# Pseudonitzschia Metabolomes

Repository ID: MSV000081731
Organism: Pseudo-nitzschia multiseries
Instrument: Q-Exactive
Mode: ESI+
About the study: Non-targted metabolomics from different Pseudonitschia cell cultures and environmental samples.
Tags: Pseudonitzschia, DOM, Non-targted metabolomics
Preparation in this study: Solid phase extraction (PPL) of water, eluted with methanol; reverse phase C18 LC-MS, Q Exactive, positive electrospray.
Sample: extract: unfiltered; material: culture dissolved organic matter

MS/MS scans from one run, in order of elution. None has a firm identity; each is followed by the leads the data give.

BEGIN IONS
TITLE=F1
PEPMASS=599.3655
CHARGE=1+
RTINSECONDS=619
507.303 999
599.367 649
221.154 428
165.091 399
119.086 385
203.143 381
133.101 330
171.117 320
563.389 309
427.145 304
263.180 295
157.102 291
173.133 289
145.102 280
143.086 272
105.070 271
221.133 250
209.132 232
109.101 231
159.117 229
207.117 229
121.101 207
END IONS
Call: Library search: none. Ranked ion formulas (unconfirmed): C29H51N4O9+ (score 0.29, explains 86%). Precursor loses HCl to 563.389. By mass alone: 173.133 C13H17+, 171.117 C13H15+, 159.117 C12H15+, 157.102 C12H13+, 145.102 C11H13+, 143.086 C11H11+, 133.101 C10H13+, 121.101 C9H13+, 119.086 C9H11+, 109.101 C8H13+, 105.070 C8H9+.

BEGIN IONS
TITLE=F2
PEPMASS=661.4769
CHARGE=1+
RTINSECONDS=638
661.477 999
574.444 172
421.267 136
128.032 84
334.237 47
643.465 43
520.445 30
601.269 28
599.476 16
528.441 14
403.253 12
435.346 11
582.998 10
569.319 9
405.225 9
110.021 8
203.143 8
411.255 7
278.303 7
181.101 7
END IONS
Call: Tentatively CC(C)CCCCCCCC=CCCC(=O)OC(CCCCCCCCCCC(C)C)CC(=O)NCC(=O)NC(CO)C(=O)O or a related isomer (C36H66N2O7, [M+Na]+). (p = 0.52).
Ranked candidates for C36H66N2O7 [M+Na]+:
- 32% CC(C)CCCCCCCC=CCCC(=O)OC(CCCCCCCCCCC(C)C)CC(=O)NCC(=O)NC(CO)C(=O)O
- 13% CCCCCC=CCCCCCCCC(=O)OC(CCCCCCCC)CCCCCCC(=O)NCC(=O)NC(CO)C(=O)O
- 55% something else
Peak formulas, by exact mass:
- 661.477: C36H66N2NaO7+ (precursor)
- 643.465: C36H64N2NaO6+ (H2O lost)
- 599.476: C35H64N2NaO4+ (CH2O3 lost)
- 574.444: C33H61NNaO5+ (C3H5NO2 lost)
- 435.346: C25H48NaO4+
- 421.267: C21H38N2NaO5+
- 405.225: C21H34NaO6+
- 334.237: C18H33NNaO3+
- 203.143: C14H19O+
- 181.101: C14H13+
- 128.032: C3H7NNaO3+
- 110.021: C3H5NNaO2+

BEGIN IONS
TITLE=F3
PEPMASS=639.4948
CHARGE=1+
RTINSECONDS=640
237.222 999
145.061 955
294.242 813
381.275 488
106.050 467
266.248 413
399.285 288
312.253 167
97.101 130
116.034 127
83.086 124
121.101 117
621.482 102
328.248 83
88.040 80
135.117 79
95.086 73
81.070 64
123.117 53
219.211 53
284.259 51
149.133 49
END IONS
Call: Ion C36H67N2O7+, likely [M+H]+ of C36H66N2O7; structure open. (p = 0.99).
Ranked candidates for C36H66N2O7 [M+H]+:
- 30% CC(C)CCCCCCCC=CCCC(=O)OC(CCCCCCCCCCC(C)C)CC(=O)NCC(=O)NC(CO)C(=O)O
- 11% CCCCCC=CCCCCCCCC(=O)OC(CCCCCCCC)CCCCCCC(=O)NCC(=O)NC(CO)C(=O)O
- 59% something else
Peak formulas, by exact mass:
- 399.285: C21H39N2O5+
- 381.275: C21H37N2O4+
- 328.248: C18H34NO4+
- 294.242: C18H32NO2+
- 284.259: C17H34NO2+
- 266.248: C17H32NO+
- 237.222: C16H29O+
- 219.211: C16H27+
- 149.133: C11H17+
- 145.061: C5H9N2O3+
- 135.117: C10H15+
- 123.117: C9H15+
- 121.101: C9H13+
- 116.034: C4H6NO3+
- 106.050: C3H8NO3+
- 97.101: C7H13+
- 95.086: C7H11+
- 88.040: C3H6NO2+
- 83.086: C6H11+
- 81.070: C6H9+

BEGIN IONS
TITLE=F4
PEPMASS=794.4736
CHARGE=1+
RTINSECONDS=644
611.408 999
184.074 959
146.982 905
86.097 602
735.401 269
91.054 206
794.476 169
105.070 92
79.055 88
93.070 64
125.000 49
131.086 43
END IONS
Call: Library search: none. No formula scored well. Precursor loses C3H9N to 735.401. By mass alone: 105.070 C8H9+, 93.070 C7H9+, 91.054 C7H7+, 86.097 C5H12N+, 79.055 C6H7+. Possible markers: 91.054 (benzyl or tropylium).

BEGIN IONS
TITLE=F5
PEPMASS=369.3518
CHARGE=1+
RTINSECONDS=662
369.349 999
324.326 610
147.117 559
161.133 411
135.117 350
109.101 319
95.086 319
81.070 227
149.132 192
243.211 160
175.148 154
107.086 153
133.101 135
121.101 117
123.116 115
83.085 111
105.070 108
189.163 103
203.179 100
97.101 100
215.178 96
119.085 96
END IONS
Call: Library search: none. No formula scored well. By mass alone: 161.133 C12H17+, 149.132 C11H17+, 147.117 C11H15+, 135.117 C10H15+, 133.101 C10H13+, 119.085 C9H11+, 109.101 C8H13+, 107.086 C8H11+, 105.070 C8H9+, 97.101 C7H13+, 95.086 C7H11+, 83.085 C6H11+, 81.070 C6H9+.

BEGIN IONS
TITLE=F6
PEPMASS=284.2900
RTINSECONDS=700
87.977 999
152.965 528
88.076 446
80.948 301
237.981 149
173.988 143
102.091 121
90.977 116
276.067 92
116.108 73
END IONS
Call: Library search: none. No formula scored well.

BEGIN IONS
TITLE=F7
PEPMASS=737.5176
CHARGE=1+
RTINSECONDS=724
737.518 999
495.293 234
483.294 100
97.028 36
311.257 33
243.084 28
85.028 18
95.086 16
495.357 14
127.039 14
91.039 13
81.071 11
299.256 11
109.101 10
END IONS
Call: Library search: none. No formula scored well. By mass alone: 127.039 C6H7O3+, 97.028 C5H5O2+, 95.086 C7H11+, 91.039 C3H7O3+, 85.028 C4H5O2+.

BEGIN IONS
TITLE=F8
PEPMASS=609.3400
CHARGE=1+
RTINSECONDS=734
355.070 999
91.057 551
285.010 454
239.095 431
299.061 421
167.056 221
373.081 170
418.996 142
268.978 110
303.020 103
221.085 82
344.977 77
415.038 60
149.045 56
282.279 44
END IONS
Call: Reads as siloxane background ion. (p = 0.95)

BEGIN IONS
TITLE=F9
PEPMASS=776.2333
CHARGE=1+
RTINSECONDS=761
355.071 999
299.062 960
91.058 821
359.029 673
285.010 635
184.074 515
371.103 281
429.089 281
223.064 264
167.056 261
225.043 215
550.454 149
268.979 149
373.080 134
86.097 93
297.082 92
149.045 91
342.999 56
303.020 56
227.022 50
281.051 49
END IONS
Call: Reads as siloxane background ion. (p = 0.95)

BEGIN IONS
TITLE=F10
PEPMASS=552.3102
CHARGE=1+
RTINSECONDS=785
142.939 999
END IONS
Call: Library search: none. Ranked ion formulas (unconfirmed): C30H51NO2PS2+ (score 0.09, explains 80%).

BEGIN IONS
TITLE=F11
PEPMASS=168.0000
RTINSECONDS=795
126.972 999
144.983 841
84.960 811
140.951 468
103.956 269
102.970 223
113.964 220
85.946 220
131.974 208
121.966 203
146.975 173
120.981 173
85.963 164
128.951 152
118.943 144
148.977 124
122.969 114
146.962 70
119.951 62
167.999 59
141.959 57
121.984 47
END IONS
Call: Reads as inorganic or metal-containing ion. (p = 0.80)
